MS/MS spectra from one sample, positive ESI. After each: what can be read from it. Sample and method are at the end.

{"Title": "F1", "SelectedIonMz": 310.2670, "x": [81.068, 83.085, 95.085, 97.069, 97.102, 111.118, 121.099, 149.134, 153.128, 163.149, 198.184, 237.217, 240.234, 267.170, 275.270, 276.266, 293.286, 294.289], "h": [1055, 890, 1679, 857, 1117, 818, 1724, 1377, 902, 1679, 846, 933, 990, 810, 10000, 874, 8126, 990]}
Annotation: By mass alone: 97.102 C7H13+. Retention time: 454 s.

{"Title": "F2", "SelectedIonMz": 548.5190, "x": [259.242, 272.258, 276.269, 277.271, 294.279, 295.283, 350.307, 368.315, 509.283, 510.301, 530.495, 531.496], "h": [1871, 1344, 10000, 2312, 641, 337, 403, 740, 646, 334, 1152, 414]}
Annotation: Ranked ion formulas (unconfirmed): C39H66N+ 0.18. Retention time: 454 s.

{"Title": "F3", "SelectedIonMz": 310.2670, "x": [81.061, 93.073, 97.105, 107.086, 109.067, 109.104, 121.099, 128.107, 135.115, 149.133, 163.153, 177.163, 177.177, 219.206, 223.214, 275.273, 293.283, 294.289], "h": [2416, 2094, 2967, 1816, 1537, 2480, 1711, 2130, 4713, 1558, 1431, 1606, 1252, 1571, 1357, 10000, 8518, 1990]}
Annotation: By mass alone: 107.086 C8H11+. Retention time: 454 s.

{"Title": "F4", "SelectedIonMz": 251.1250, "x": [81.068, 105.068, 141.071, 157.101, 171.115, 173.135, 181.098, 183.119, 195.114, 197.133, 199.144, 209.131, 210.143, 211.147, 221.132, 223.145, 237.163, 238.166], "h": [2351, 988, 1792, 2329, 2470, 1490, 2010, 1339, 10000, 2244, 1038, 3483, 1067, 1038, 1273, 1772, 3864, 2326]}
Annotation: No confident match or formula. Retention time: 455 s.

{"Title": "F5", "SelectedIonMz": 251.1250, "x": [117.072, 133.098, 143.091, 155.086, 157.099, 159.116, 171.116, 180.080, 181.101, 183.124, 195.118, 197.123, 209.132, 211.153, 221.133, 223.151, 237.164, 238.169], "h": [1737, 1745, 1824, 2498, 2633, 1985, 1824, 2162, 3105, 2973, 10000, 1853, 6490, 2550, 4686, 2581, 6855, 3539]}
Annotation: No annotation. Retention time: 455 s.

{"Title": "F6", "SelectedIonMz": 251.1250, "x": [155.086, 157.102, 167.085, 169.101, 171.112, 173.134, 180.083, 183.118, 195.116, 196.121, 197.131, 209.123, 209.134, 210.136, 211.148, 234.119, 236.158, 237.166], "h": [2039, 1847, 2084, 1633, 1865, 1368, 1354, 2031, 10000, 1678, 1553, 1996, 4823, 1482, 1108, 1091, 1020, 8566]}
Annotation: Unassigned. Retention time: 456 s.

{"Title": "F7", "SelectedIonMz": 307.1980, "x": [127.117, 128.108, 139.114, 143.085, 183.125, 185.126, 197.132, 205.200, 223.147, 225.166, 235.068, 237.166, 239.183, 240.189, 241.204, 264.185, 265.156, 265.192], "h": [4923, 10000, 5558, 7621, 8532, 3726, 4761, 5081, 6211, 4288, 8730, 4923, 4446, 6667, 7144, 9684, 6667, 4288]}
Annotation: By mass alone: 128.108 C7H14NO+. Retention time: 456 s.

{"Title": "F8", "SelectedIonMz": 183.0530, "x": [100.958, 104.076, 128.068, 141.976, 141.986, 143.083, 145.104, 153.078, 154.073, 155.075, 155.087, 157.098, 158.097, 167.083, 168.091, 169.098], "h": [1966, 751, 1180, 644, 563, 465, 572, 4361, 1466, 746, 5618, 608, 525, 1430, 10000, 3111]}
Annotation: Unassigned. Retention time: 456 s.

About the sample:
Species: Lecanicillium psalliotae
Instrument: Xevo TQ MS
Study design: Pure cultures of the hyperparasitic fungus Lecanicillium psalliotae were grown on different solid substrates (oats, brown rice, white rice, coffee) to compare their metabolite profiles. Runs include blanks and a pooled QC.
Medium: brown rice
Strain: H35
Data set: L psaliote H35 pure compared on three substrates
Keywords: Hyperparasite fungi
